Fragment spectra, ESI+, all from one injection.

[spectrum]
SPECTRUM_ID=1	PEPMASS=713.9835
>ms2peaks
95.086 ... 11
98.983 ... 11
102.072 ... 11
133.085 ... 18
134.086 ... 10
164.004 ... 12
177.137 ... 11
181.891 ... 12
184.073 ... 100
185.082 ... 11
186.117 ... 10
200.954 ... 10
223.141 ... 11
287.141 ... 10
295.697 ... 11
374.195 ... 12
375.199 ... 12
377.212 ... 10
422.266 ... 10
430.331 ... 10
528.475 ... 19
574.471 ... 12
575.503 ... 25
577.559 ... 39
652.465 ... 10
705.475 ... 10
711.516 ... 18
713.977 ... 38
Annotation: Fragments with one fitting formula: 95.086 C7H11+. Retention time: 12.3 min.

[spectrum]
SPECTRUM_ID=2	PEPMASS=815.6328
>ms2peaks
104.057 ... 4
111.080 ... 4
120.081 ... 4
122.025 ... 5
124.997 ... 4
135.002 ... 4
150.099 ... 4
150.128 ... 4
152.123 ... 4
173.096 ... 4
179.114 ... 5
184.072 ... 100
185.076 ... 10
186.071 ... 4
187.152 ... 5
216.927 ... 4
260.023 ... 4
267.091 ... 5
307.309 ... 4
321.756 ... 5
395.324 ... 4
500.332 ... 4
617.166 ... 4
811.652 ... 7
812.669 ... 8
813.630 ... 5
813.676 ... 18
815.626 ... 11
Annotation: Ion formula probably C45H88N2O8P+. Retention time: 12.9 min.
Fragment ions: 120.081 C8H10N+; 122.025 C6H4NO2+; 135.002 C2H3N2O5+; 184.072 C5H15NO4P+; 815.626 C45H88N2O8P+ (precursor)

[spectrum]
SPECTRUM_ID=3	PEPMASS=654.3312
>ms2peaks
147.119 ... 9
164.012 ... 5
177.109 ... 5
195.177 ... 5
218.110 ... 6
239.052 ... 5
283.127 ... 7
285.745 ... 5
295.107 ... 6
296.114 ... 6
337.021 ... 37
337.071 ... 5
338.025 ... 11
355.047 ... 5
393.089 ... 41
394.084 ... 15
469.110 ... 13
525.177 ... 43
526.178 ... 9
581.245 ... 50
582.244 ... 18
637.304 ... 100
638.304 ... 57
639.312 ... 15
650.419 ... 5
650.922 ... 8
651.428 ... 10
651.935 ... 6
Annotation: Neutral losses: NH3 to 637.304. Retention time: 12.3 min.

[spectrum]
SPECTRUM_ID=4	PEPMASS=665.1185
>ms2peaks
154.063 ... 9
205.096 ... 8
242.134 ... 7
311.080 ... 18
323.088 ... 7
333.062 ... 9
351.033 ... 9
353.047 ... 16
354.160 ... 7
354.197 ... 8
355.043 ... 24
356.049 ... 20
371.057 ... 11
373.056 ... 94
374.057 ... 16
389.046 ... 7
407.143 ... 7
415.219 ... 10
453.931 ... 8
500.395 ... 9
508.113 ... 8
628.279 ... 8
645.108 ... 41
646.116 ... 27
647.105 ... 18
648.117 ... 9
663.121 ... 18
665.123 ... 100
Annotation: Tentative formulas, best first: C26H32BrF2N2O11+ (score 0.33, explains 88%); C28H33BrF3O10+ (score 0.33, explains 88%); C23H28F3O19+ (score 0.33, explains 84%). Neutral losses: H2O to 647.105, HF to 645.108. Retention time: 5.4 min.

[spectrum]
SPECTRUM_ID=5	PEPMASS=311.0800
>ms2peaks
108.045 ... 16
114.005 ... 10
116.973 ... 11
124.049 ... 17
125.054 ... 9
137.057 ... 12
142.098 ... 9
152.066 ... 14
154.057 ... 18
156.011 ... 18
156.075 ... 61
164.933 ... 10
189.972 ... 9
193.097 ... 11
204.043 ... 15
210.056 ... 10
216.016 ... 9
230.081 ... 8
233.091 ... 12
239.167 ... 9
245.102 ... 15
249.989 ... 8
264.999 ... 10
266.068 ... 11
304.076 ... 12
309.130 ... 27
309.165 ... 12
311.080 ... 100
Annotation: [M+H]+ of C12H14N4O4S; best candidate, uncertain: Sulfadimethoxine, COc1cc(NS(=O)(=O)c2ccc(N)cc2)nc(OC)n1. Likely class: Benzene and substituted derivatives. Retention time: 5.3 min.
Fragment ions: 108.045 C6H6NO+; 124.049 C5H6N3O+; 125.054 C2H9N2O4+; 137.057 C3H9N2O4+; 142.098 C6H12N3O+; 152.066 C3H10N3O4+; 156.011 C6H6NO2S+; 156.075 C6H10N3O2+; 193.097 C10H13N2O2+; 204.043 C6H10N3O3S+; 233.091 C12H13N2O3+; 245.102 C12H13N4O2+; 311.080 C12H15N4O4S+ (precursor)
Chance of each structure for C12H14N4O4S [M+H]+: Sulfadimethoxine, COc1cc(NS(=O)(=O)c2ccc(N)cc2)nc(OC)n1: 57%; Sulfadoxine, COc1ncnc(NS(=O)(=O)c2ccc(N)cc2)c1OC: 14%; sulphamoprine, COc1cc(OC)nc(NS(=O)(=O)c2ccc(N)cc2)n1: 6%; not listed: 23%

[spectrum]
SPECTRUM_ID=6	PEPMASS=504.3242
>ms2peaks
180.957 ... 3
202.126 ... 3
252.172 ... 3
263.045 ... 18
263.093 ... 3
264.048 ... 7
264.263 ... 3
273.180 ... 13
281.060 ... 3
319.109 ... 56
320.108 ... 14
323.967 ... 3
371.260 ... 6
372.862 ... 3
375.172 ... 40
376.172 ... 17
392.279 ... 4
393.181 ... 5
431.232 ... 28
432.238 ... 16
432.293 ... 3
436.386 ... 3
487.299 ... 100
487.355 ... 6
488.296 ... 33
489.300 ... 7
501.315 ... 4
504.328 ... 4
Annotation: Ion formula probably C29H47NO4P+. Retention time: 11.6 min.
Fragment ions: 263.045 C13H12O4P+; 319.109 C17H20O4P+; 375.172 C21H28O4P+; 431.232 C25H36O4P+; 487.299 C29H44O4P+; 488.296 C28H43NO4P+; 504.328 C29H47NO4P+ (precursor)

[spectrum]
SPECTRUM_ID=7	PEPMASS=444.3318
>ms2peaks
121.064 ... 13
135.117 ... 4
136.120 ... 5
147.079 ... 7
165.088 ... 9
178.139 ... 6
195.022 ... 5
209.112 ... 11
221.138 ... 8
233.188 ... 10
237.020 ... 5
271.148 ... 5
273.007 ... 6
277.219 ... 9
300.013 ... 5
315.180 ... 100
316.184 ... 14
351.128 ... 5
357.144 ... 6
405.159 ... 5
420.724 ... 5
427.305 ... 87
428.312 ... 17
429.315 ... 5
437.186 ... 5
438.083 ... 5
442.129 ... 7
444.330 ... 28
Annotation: [M+NH4]+ of C24H42O6, probably CC(C)(C)CC(C)(C)c1ccc(OCCOCCOCCOCCOCCO)cc1. Likely class: Benzene and substituted derivatives. Retention time: 9.7 min.
Fragment ions: 121.064 C8H9O+; 135.117 C10H15+; 147.079 C10H11O+; 233.188 C16H25O+ (*CCOc1ccc(C(C)(C)CC(C)(C)C)cc1); 315.180 C16H27O6+ (*c1ccc(OCCOCCOCCOCCOCCO)cc1); 427.305 C24H43O6+; 444.330 C24H46NO6+ (precursor)
Chance of each structure for C24H42O6 [M+NH4]+: CC(C)(C)CC(C)(C)c1ccc(OCCOCCOCCOCCOCCO)cc1: 71%; CCCCCC(C)(C)c1ccc(OCCOCCOCCOCCOCCO)cc1: 5%; not listed: 24%

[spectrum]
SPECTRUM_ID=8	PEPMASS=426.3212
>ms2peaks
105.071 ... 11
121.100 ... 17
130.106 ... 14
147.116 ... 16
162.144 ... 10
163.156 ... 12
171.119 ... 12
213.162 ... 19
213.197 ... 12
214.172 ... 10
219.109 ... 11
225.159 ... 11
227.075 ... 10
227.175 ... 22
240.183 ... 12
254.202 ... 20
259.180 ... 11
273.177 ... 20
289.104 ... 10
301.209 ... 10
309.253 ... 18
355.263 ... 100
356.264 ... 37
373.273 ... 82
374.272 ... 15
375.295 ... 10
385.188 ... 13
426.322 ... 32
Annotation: [M+NH4]+ of C24H40O5; a weak lead is cholic acid, CC(CCC(=O)O)C1CCC2C3C(O)CC4CC(O)CCC4(C)C3CC(O)C12C or something close to it. Likely class: Steroids and steroid derivatives. Retention time: 7.5 min.
Fragment ions: 105.071 C8H9+; 121.100 C9H13+; 147.116 C11H15+; 213.162 C16H21+; 309.253 C23H33+; 355.263 C24H35O2+; 373.273 C24H37O3+; 374.272 C23H36NO3+; 426.322 C24H44NO5+ (precursor)
Chance of each structure for C24H40O5 [M+NH4]+: cholic acid, CC(CCC(=O)O)C1CCC2C3C(O)CC4CC(O)CCC4(C)C3CC(O)C12C: 9%; 1,3,12-Trihydroxycholan-24-oic acid, CC(CCC(=O)O)C1CCC2C3CCC4CC(O)CC(O)C4(C)C3CC(O)C12C: 4%; 1beta,3alpha,7alpha-Trihydroxy-5beta-cholan-24-oic Acid, CC(CCC(=O)O)C1CCC2C3C(O)CC4CC(O)CC(O)C4(C)C3CCC12C: 3%; not listed: 84%

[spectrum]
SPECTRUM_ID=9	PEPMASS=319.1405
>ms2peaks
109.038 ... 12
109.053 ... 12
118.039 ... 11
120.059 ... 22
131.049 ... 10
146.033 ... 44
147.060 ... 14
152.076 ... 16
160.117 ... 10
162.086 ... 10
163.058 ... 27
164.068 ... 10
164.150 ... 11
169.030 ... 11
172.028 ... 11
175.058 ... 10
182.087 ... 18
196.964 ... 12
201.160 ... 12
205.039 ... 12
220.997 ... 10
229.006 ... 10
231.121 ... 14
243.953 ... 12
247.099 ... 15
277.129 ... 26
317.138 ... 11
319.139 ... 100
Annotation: Neutral losses: C2H2O to 277.129. Retention time: 6.0 min.

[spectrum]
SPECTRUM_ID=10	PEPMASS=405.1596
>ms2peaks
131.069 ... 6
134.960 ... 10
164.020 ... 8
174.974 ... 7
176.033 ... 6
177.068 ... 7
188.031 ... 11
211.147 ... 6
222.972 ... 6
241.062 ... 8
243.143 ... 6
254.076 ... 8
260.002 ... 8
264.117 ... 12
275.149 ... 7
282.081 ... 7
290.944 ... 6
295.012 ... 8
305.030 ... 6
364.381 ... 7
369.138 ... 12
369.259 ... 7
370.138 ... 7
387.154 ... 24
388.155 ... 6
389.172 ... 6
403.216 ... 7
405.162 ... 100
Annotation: Neutral losses: 2 H2O to 369.138. Retention time: 9.4 min.

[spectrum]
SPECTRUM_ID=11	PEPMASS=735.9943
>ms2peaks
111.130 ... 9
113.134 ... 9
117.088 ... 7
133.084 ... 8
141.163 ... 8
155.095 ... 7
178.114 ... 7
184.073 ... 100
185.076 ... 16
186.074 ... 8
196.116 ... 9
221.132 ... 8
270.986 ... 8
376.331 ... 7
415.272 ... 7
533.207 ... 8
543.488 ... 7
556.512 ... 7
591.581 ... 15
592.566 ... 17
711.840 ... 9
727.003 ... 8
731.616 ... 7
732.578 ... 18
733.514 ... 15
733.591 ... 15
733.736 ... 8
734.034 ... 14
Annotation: Fragments with one fitting formula: 141.163 C10H21+, 113.134 C8H17+. Retention time: 12.2 min.

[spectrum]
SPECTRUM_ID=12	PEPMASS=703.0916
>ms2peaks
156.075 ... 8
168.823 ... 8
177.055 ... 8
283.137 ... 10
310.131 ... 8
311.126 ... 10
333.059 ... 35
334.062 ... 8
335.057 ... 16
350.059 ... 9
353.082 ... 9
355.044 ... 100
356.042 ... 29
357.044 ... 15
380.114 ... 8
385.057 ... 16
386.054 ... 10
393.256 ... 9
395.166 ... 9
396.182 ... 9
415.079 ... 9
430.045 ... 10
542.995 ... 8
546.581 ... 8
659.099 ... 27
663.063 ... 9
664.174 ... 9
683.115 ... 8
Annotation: Tentative formulas, best first: C32H24NaO17+ (score 0.15, explains 89%). Neutral losses: CO2 to 659.099. Retention time: 5.6 min.

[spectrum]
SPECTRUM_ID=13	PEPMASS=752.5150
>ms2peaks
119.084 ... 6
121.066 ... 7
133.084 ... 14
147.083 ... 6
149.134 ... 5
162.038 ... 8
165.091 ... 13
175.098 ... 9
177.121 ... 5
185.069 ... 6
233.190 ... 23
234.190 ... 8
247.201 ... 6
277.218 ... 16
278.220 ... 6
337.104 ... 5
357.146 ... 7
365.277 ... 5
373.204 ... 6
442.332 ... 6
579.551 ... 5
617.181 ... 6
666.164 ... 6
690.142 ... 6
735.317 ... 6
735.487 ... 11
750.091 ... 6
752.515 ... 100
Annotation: Neutral losses: NH3 to 735.487. Fragments with one fitting formula: 149.134 C11H17+. Retention time: 9.6 min.

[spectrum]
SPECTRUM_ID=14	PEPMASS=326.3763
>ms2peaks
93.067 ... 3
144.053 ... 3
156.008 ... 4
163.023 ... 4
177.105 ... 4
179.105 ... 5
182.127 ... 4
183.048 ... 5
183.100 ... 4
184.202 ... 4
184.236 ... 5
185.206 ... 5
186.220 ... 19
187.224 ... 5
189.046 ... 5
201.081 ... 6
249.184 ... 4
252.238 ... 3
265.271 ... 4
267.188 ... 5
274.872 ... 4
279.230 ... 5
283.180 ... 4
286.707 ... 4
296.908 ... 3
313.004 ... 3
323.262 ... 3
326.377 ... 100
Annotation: Ion formula probably C22H48N+. A better scan would help confirm this. Retention time: 10.5 min.

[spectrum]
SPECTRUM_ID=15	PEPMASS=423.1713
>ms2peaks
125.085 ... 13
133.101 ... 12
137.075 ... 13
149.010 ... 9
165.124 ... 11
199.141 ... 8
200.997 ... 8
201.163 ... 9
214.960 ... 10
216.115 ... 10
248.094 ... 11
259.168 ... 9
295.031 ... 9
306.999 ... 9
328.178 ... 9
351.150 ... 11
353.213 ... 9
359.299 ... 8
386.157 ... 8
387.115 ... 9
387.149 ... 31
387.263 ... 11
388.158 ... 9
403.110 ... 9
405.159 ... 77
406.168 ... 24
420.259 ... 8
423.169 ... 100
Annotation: Neutral losses: H2O to 405.159, 2 H2O to 387.149. Retention time: 9.4 min.

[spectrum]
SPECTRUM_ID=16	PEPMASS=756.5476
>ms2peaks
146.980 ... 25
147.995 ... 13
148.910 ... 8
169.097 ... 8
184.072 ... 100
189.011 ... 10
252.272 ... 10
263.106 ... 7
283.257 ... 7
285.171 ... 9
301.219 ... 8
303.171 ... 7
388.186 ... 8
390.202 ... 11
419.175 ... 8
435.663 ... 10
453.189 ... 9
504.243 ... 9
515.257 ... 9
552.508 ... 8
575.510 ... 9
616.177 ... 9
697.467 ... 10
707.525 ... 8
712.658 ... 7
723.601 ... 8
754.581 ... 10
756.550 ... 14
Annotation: Tentative formulas, best first: C40H80NNaO8P+ (score 0.11, explains 70%). Neutral losses: C3H9N to 697.467. Retention time: 11.5 min.

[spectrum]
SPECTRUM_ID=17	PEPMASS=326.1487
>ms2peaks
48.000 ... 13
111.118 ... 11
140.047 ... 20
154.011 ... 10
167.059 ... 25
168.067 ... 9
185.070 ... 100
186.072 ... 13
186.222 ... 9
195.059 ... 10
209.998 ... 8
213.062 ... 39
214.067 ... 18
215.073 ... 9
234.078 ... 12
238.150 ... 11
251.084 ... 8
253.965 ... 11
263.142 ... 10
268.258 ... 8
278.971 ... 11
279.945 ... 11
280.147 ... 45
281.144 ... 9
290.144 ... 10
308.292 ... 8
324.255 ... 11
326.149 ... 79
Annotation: Ion formula probably C18H20N3O3+. Retention time: 8.5 min.
Fragment ions: 111.118 C8H15+; 167.059 C11H7N2+; 185.070 C11H9N2O+; 251.084 C15H11N2O2+; 280.147 C17H18N3O+; 326.149 C18H20N3O3+ (precursor)

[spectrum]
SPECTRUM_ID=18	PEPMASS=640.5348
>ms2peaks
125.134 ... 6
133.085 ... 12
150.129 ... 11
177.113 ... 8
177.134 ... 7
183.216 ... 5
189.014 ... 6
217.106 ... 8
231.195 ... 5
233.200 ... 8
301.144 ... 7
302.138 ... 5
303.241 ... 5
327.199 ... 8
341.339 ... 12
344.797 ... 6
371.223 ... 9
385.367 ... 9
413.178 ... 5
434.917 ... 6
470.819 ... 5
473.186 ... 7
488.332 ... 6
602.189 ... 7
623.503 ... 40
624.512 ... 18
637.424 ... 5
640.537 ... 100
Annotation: Neutral losses: NH3 to 623.503. Fragments with one fitting formula: 150.129 C10H16N+. Retention time: 13.5 min.

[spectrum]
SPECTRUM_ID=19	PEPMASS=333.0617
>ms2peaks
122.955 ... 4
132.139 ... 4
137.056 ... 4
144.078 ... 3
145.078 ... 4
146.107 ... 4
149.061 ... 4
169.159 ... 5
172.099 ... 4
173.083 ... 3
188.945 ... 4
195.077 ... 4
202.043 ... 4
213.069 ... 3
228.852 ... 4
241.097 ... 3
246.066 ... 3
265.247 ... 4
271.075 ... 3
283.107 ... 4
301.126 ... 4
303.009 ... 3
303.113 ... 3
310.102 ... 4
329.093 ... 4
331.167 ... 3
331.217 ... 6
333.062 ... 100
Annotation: Ion formula probably C12H14N4NaO4S+. This ion alone may not settle the call. Retention time: 5.4 min.

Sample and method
Source given for the study: mixed oral bacterial isolates
Instrument: maXis
Preparation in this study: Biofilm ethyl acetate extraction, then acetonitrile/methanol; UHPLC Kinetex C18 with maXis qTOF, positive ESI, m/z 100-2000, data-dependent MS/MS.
Material: biofilm extract
Dataset: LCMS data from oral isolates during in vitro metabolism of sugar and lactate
